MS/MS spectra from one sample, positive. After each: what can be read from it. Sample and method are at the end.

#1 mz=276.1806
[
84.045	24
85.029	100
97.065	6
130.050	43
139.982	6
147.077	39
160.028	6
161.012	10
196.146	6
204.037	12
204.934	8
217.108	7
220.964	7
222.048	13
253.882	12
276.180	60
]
Ion C13H26NO5+, likely [M+H]+ of C13H25NO5; structure open. This scan alone may not settle the call. It comes off at 1.0 min.
Annotated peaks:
  m/z 84.045 C4H6NO+
  m/z 85.029 C4H5O2+
  m/z 97.065 C6H9O+
  m/z 130.050 C5H8NO3+
  m/z 217.108 C10H17O5+
  m/z 276.180 C13H26NO5+ precursor

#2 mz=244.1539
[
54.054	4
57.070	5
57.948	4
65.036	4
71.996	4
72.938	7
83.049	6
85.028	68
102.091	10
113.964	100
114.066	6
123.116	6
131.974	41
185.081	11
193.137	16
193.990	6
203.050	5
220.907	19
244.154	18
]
Composition C12H22NO4+; not identified further. Some main peaks are unassigned, so the spectrum may be mixed. It comes off at 1.2 min.

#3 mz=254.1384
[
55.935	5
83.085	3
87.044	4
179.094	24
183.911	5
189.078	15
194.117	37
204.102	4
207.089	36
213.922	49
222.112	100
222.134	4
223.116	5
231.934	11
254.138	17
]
Neutral losses: CH4O to 222.112, C2H4O2 to 194.117. It comes off at 1.4 min.

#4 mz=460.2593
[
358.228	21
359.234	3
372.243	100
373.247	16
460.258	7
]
Ion formula probably C28H34N3O3+. It comes off at 2.0 min.
Annotated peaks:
  m/z 358.228 C24H28N3+
  m/z 372.243 C25H30N3+
  m/z 460.258 C28H34N3O3+ precursor

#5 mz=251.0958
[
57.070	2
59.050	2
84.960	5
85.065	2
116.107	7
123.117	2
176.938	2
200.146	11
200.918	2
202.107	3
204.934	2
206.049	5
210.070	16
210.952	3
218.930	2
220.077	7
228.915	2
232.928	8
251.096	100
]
Low-mass fragments fit 123.117 C9H15+, 85.065 C5H9O+, 59.050 C3H7O+, 57.070 C4H9+. It comes off at 2.1 min.

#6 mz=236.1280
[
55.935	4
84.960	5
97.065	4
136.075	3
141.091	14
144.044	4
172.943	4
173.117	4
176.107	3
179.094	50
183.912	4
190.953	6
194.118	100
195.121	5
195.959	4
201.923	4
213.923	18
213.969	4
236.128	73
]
Ion C13H18NO3+, likely [M+H]+ of C13H17NO3; structure open. It comes off at 2.2 min.
Annotated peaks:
  m/z 141.091 C8H13O2+
  m/z 179.094 C10H13NO2+•
  m/z 194.118 C11H16NO2+
  m/z 236.128 C13H18NO3+ precursor

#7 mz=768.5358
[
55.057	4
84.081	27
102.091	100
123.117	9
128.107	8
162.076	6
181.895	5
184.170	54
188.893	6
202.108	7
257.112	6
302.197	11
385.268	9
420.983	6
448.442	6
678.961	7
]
Low-mass fragments fit 162.076 C6H12NO4+, 123.117 C9H15+, 102.091 C5H12NO+, 84.081 C5H10N+. It comes off at 2.3 min.

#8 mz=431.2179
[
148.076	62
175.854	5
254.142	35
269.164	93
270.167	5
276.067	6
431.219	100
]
Neutral losses: C6H10O5 to 269.164. Tentative formulas, best first: C23H31N2O6+ (score 0.09, explains 77%). It comes off at 2.5 min.
